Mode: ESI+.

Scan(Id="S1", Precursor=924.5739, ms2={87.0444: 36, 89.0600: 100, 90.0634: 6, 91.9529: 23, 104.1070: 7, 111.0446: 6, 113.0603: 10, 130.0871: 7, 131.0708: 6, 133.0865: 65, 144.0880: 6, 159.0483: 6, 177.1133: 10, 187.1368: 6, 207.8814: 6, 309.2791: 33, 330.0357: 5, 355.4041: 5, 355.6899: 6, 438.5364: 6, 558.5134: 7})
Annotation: By mass alone: 104.1070 C5H14NO+, 89.0600 C4H9O2+, 87.0444 C4H7O2+. Possible markers: 89.0600 (polyethylene glycol unit). Formula: undetermined. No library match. Observed at 153 s. CE 27.5.

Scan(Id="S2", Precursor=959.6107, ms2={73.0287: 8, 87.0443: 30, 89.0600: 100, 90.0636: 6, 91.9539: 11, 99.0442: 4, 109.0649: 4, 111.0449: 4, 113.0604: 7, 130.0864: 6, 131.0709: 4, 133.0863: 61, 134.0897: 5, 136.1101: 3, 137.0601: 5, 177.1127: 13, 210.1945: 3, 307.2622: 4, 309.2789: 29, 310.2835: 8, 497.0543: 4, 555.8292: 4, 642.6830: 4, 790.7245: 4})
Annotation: Probably LPC 15:1, C23H46NO7P, as [2M+H]+. This ion alone may not settle the call. (p = 0.71). Observed at 154 s. CE 27.5.
Peaks: m/z 73.0287 C3H5O2+; m/z 87.0443 C4H7O2+; m/z 89.0600 C4H9O2+; m/z 99.0442 C5H7O2+; m/z 111.0449 C6H7O2+; m/z 113.0604 C6H9O2+; m/z 130.0864 C6H12NO2+; m/z 133.0863 C6H13O3+; m/z 137.0601 C8H9O2+; m/z 177.1127 C8H17O4+; m/z 309.2789 C20H37O2+

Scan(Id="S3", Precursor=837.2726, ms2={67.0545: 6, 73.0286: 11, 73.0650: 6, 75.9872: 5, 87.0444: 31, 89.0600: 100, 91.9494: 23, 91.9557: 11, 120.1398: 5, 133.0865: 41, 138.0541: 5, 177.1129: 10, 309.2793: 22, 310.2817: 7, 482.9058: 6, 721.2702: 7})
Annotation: By mass alone: 89.0600 C4H9O2+, 87.0444 C4H7O2+, 73.0286 C3H5O2+, 67.0545 C5H7+. Possible markers: 89.0600 (polyethylene glycol unit). Formula: undetermined. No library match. Observed at 159 s. CE 27.5.

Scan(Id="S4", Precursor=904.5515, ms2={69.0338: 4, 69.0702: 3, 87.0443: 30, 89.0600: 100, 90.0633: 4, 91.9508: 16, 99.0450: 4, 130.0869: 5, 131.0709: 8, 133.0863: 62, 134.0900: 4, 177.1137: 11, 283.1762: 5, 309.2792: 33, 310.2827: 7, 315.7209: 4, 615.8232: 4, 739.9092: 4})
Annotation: By mass alone: 89.0600 C4H9O2+, 87.0443 C4H7O2+. Possible markers: 89.0600 (polyethylene glycol unit). Formula: undetermined. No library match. Observed at 162 s. CE 27.5.

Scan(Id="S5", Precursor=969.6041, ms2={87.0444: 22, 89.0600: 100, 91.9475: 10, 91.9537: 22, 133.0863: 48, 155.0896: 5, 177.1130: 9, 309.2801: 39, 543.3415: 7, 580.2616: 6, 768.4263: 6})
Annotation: By mass alone: 89.0600 C4H9O2+, 87.0444 C4H7O2+. Possible markers: 89.0600 (polyethylene glycol unit). Formula: undetermined. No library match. Observed at 163 s. CE 27.5.

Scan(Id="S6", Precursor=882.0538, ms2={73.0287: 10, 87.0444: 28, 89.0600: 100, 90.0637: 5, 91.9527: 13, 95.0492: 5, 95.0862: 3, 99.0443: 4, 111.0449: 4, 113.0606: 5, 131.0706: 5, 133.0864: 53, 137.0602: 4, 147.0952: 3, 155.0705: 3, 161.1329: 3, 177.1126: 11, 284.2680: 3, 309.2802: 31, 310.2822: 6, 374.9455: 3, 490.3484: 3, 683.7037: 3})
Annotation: By mass alone: 113.0606 C6H9O2+, 89.0600 C4H9O2+, 87.0444 C4H7O2+, 73.0287 C3H5O2+. Possible markers: 89.0600 (polyethylene glycol unit). Formula: undetermined. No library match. Observed at 163 s. CE 27.5.

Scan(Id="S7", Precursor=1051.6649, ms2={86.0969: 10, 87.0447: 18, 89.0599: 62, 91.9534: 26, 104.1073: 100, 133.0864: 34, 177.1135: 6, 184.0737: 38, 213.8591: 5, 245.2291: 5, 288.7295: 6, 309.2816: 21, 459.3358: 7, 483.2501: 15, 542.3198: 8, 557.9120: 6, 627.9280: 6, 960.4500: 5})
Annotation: By mass alone: 104.1073 C5H14NO+, 89.0599 C4H9O2+, 87.0447 C4H7O2+, 86.0969 C5H12N+. Possible markers: 104.1073 (choline), 89.0599 (polyethylene glycol unit). Formula: undetermined. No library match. Observed at 165 s. CE 27.5.

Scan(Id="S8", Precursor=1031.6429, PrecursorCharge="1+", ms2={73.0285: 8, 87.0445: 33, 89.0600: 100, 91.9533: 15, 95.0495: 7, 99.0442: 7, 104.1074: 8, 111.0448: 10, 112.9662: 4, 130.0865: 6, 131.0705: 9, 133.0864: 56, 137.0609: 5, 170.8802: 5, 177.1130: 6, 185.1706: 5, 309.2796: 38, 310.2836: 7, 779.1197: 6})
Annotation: By mass alone: 104.1074 C5H14NO+, 89.0600 C4H9O2+, 87.0445 C4H7O2+, 73.0285 C3H5O2+. Possible markers: 89.0600 (polyethylene glycol unit). Formula: undetermined. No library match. Observed at 166 s. CE 27.5.

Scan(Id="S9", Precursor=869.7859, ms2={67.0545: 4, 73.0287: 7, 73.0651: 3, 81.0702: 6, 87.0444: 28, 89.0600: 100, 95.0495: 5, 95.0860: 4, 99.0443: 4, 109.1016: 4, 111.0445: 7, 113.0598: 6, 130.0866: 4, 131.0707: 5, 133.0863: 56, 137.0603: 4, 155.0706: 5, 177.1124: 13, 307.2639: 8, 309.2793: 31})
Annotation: By mass alone: 89.0600 C4H9O2+, 87.0444 C4H7O2+, 81.0702 C6H9+, 73.0287 C3H5O2+. Possible markers: 89.0600 (polyethylene glycol unit). Formula: undetermined. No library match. The spectrum may be mixed. Observed at 169 s. CE 27.5.

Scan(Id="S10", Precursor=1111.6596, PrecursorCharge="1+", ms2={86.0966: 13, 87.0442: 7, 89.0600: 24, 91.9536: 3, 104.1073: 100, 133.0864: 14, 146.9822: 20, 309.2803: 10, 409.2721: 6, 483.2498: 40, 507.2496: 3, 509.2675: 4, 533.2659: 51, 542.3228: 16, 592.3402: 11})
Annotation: By mass alone: 104.1073 C5H14NO+, 89.0600 C4H9O2+, 87.0442 C4H7O2+, 86.0966 C5H12N+. Possible markers: 104.1073 (choline), 89.0600 (polyethylene glycol unit). Formula: undetermined. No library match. Observed at 171 s. CE 27.5.

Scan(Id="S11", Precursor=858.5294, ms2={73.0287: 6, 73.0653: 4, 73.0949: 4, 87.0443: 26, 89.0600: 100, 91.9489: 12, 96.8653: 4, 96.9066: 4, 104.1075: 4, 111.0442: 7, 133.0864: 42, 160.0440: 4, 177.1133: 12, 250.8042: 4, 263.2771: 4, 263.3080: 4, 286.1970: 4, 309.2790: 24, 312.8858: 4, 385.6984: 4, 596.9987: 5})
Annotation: By mass alone: 89.0600 C4H9O2+, 87.0443 C4H7O2+, 73.0287 C3H5O2+. Possible markers: 89.0600 (polyethylene glycol unit). Formula: undetermined. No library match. The spectrum may be mixed. Observed at 172 s. CE 27.5.

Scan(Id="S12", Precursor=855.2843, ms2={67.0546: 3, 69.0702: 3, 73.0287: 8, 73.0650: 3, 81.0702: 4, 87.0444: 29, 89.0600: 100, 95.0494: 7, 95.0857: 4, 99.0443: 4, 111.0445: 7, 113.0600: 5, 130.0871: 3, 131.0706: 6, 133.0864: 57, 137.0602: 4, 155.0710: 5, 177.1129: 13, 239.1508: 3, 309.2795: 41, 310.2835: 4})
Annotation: By mass alone: 89.0600 C4H9O2+, 87.0444 C4H7O2+, 73.0287 C3H5O2+. Possible markers: 89.0600 (polyethylene glycol unit). Formula: undetermined. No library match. The spectrum may be mixed. Observed at 172 s. CE 27.5.

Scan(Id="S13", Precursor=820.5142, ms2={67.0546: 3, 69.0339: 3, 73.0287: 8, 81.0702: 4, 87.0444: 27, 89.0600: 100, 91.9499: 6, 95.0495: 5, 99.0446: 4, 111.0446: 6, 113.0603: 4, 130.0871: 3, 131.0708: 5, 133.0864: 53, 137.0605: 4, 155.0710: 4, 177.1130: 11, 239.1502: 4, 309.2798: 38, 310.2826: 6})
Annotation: By mass alone: 89.0600 C4H9O2+, 87.0444 C4H7O2+, 73.0287 C3H5O2+. Possible markers: 89.0600 (polyethylene glycol unit). Formula: undetermined. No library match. Observed at 174 s. CE 27.5.

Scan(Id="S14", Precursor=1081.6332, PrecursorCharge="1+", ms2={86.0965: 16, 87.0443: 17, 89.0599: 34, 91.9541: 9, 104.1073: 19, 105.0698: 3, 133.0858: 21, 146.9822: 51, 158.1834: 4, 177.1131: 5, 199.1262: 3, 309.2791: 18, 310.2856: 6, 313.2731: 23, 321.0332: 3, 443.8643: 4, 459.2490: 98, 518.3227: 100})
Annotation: By mass alone: 104.1073 C5H14NO+, 89.0599 C4H9O2+, 87.0443 C4H7O2+, 86.0965 C5H12N+. Possible markers: 104.1073 (choline), 89.0599 (polyethylene glycol unit), 86.0965 (leucine or isoleucine immonium). Formula: undetermined. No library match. Observed at 177 s. CE 27.5.

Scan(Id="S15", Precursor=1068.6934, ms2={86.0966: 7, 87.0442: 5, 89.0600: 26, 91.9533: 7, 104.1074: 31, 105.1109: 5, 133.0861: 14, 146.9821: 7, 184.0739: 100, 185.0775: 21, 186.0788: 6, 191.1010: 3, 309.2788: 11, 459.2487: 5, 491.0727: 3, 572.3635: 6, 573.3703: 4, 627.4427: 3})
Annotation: By mass alone: 104.1074 C5H14NO+, 89.0600 C4H9O2+, 86.0966 C5H12N+. Possible markers: 104.1074 (choline), 89.0600 (polyethylene glycol unit). Formula: undetermined. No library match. Observed at 180 s. CE 27.5.

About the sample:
Species: Mus musculus
Instrument: Thermo Q Exactive Orbitrap
Study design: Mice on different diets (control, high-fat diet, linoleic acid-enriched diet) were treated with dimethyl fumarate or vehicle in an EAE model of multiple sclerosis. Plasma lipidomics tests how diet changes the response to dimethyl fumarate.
Material: blood plasma
Treatment: vehicle
Medium: high-fat diet
Run details: diet: HFD; sample source: Plasma
Data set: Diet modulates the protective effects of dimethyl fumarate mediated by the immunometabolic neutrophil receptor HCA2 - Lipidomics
